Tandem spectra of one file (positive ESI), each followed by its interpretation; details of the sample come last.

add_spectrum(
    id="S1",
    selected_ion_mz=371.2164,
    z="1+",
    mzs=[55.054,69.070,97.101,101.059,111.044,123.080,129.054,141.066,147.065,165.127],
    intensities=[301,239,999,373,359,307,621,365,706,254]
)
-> Tentative formulas, best first: C18H31N2O6+ 0.78. Top candidate: [M+H]+ of C18H30N2O6. If C18H31N2O6+: fragment formulas: 165.127 C11H17O+, 147.065 C6H11O4+, 141.066 C6H9N2O2+, 129.054 C6H9O3+, 123.080 C8H11O+, 111.044 C6H7O2+, 101.059 C5H9O2+, 97.101 C7H13+, 69.070 C5H9+, 55.054 C4H7+. Eluted at 9.2 min.

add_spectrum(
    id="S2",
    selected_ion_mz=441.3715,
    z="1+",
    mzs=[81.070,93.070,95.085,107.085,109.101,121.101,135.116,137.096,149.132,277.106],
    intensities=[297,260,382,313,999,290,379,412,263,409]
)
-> Ion C30H49O2+, likely [M+H]+ of C30H48O2; structure open. Likely class: Prenol lipids. Confidence 0.70. Eluted at 10.4 min.
Assigned peaks: 149.132 C11H17+ | 137.096 C9H13O+ | 135.116 C10H15+ | 121.101 C9H13+ | 109.101 C8H13+ | 107.085 C8H11+ | 95.085 C7H11+ | 93.070 C7H9+ | 81.070 C6H9+

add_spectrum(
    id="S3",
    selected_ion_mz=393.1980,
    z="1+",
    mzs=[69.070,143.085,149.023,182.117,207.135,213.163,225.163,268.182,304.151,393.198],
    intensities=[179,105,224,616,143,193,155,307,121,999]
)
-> By mass alone: 143.085 C11H11+, 69.070 C5H9+. Eluted at 11.0 min.

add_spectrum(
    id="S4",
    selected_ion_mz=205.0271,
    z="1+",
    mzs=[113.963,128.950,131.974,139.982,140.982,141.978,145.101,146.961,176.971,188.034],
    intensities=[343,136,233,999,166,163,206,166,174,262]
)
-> Neutral losses: C3H9NO2 to 113.963. Eluted at 12.5 min.

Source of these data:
Species: Alternaria
Instrument: Q Exactive
Preparation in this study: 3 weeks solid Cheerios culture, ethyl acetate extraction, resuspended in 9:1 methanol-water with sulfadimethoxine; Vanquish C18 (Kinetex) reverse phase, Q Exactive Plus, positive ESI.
Extract: ethyl acetate
Method: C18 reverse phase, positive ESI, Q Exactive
Material: fungal culture extract
Time: 3 weeks
Project: Chemical and Genetic Fungal Diversity
Keywords: LCMS, ALTERNARIA
